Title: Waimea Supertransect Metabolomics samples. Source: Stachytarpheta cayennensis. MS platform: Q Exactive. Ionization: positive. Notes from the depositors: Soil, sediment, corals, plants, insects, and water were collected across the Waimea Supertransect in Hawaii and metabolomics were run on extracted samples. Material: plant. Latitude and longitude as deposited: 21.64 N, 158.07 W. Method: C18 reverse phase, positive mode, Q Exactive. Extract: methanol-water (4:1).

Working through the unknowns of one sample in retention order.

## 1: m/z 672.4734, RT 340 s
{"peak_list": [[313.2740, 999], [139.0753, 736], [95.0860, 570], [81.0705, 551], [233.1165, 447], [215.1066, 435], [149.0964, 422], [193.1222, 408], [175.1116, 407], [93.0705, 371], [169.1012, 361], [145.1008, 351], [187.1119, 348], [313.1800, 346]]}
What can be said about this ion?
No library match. No confident formula.

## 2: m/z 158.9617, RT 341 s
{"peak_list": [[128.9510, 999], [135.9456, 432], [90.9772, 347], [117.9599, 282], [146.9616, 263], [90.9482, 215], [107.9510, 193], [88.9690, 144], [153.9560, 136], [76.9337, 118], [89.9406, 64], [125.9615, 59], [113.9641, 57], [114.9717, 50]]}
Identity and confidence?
Likely inorganic or metal-containing ion. Confidence 0.80.

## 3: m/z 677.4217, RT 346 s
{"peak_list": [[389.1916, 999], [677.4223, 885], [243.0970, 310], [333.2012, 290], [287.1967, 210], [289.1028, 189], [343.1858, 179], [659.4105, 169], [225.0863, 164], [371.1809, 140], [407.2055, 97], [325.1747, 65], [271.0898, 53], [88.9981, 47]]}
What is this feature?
Tentative composition C36H62NaO10+. This scan alone may not settle the call.

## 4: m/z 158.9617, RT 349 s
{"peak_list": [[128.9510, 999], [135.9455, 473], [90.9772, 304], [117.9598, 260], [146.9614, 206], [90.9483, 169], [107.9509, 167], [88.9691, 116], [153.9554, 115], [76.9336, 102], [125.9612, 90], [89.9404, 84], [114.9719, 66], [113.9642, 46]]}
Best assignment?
Likely inorganic or metal-containing ion. Confidence 0.80.

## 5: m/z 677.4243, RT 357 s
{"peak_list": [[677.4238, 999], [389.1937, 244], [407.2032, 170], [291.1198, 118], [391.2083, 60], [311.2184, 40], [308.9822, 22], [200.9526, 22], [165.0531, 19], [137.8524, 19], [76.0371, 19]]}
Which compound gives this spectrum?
C36H62NaO10+; most likely C36H62O10 as [M+Na]+. No structure assigned. Confidence 0.81.
Peaks: 165.0531 = C7H10NaO3+ | 291.1198 = C14H20NaO5+ | 389.1937 = C20H30NaO6+ | 391.2083 = C20H32NaO6+ | 407.2032 = C20H32NaO7+ | 677.4238 = precursor

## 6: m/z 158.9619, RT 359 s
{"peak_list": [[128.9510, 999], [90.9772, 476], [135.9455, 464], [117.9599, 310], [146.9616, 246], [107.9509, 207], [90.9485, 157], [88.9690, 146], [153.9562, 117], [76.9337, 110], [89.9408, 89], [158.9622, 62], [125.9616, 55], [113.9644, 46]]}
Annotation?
Likely inorganic or metal-containing ion. Confidence 0.80.

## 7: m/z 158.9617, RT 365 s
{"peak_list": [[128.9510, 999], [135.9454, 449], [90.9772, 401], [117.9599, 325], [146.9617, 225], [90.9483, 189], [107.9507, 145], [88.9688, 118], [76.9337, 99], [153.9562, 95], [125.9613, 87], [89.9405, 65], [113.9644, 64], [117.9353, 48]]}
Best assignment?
Likely inorganic or metal-containing ion. Confidence 0.80.

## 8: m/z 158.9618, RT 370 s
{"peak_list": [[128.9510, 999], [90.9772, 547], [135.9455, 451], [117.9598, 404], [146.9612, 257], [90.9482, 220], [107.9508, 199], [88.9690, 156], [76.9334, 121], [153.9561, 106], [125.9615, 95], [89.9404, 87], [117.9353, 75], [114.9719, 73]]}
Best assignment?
Likely inorganic or metal-containing ion. Confidence 0.80.

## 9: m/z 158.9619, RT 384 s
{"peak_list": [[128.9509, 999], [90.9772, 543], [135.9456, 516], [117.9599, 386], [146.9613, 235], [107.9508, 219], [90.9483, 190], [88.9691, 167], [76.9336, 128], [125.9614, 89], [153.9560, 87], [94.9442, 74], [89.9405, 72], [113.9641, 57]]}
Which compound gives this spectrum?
Likely inorganic or metal-containing ion. Confidence 0.80.

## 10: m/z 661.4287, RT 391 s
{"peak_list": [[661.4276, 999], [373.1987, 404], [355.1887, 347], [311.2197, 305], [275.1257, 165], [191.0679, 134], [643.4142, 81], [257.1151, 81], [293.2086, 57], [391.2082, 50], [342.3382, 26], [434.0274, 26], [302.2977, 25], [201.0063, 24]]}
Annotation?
C36H62NaO9+; most likely C36H62O9 as [M+Na]+. No structure assigned. Confidence 0.82.
Peaks: 191.0679 = C9H12NaO3+ | 257.1151 = C14H18NaO3+ | 275.1257 = C14H20NaO4+ | 293.2086 = C16H30NaO3+ | 311.2197 = C16H32NaO4+ | 355.1887 = C20H28NaO4+ | 373.1987 = C20H30NaO5+ | 391.2082 = C20H32NaO6+ | 661.4276 = precursor

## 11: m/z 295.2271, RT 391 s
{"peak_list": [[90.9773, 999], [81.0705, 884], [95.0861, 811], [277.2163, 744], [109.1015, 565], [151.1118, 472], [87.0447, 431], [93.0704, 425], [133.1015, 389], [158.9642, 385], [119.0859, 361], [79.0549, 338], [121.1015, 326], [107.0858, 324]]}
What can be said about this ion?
C18H31O3+; most likely C18H30O3 as [M+H]+. No structure assigned. Confidence 0.79.
Peaks: 79.0549 = C6H7+ | 81.0705 = C6H9+ | 87.0447 = C4H7O2+ | 93.0704 = C7H9+ | 95.0861 = C7H11+ | 107.0858 = C8H11+ | 109.1015 = C8H13+ | 119.0859 = C9H11+ | 121.1015 = C9H13+ | 133.1015 = C10H13+ | 151.1118 = C10H15O+ | 277.2163 = C18H29O2+

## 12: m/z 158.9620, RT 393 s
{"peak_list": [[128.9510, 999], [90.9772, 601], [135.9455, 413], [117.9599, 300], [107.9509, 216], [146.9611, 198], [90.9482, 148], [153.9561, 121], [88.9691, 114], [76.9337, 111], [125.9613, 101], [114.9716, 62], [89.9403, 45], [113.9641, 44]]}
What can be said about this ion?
Likely inorganic or metal-containing ion. Confidence 0.80.

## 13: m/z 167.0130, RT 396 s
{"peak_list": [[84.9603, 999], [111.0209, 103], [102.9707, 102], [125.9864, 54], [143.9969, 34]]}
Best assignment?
Likely inorganic or metal-containing ion. Confidence 0.80.

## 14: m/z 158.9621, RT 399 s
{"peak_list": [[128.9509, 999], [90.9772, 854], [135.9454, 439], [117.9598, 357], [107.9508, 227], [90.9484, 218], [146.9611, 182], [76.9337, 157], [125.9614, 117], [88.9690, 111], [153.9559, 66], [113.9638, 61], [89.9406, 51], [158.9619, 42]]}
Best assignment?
Likely inorganic or metal-containing ion. Confidence 0.80.

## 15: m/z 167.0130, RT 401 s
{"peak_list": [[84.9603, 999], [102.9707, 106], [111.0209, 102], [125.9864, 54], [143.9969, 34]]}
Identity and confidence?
Likely inorganic or metal-containing ion. Confidence 0.80.

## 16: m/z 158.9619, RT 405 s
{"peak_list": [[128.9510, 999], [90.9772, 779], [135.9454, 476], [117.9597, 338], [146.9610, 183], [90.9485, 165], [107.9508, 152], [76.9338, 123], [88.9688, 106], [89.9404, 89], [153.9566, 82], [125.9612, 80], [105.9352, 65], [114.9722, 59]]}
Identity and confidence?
Likely inorganic or metal-containing ion. Confidence 0.80.

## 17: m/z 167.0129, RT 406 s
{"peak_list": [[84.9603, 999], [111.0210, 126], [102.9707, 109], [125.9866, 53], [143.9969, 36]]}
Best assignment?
Likely inorganic or metal-containing ion. Confidence 0.80.

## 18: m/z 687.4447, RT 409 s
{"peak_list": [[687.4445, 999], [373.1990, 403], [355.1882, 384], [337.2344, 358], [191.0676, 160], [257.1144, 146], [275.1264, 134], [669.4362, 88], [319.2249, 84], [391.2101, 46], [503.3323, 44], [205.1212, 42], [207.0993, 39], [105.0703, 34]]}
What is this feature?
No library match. Ranked ion formulas (unconfirmed): C38H64NaO9+ 0.72. If right, neutral C38H64O9, [M+Na]+. If C38H64NaO9+: peaks explained: 669.4362 C38H62NaO8+, 391.2101 C20H32NaO6+, 373.1990 C20H30NaO5+, 355.1882 C20H28NaO4+, 337.2344 C18H34NaO4+, 319.2249 C18H32NaO3+, 275.1264 C14H20NaO4+, 257.1144 C14H18NaO3+, 207.0993 C10H16NaO3+, 205.1212 C11H18NaO2+, 191.0676 C9H12NaO3+, 105.0703 C8H9+. Neutral losses: H2O to 669.4362.

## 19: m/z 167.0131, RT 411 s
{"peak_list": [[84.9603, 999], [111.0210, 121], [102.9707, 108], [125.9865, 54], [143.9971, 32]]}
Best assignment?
Likely inorganic or metal-containing ion. Confidence 0.80.

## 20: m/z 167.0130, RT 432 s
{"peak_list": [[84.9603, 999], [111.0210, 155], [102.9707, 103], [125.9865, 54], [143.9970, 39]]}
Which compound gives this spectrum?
Likely inorganic or metal-containing ion. Confidence 0.80.

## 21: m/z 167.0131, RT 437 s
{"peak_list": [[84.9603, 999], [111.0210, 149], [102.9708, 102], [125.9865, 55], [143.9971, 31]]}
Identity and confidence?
Likely inorganic or metal-containing ion. Confidence 0.80.

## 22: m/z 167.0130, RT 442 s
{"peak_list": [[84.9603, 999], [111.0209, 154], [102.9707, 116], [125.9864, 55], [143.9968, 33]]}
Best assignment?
Likely inorganic or metal-containing ion. Confidence 0.80.

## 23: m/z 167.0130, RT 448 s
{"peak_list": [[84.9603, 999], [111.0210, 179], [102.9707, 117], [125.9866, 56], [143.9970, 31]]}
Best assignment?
Likely inorganic or metal-containing ion. Confidence 0.80.

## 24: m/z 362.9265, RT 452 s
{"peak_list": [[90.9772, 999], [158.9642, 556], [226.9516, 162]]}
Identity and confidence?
Reads as salt cluster ion (C5H5O10Na6+). Confidence 0.94.

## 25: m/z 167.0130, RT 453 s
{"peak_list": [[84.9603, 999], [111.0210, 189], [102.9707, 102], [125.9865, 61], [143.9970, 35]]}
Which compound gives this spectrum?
Likely inorganic or metal-containing ion. Confidence 0.80.

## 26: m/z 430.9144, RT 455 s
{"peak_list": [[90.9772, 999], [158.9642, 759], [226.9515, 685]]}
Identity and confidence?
Reads as salt cluster ion (C6H6O12Na7+). Confidence 0.84.

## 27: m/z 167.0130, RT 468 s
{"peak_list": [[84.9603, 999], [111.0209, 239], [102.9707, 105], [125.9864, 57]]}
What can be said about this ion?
Likely inorganic or metal-containing ion. Confidence 0.80.

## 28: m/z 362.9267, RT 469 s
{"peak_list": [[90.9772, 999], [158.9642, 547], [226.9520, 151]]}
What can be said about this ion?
Reads as salt cluster ion (C5H5O10Na6+). Confidence 0.94.

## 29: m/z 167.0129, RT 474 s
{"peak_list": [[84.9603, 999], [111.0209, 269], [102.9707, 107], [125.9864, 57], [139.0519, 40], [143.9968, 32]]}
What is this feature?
Likely inorganic or metal-containing ion. Confidence 0.80.
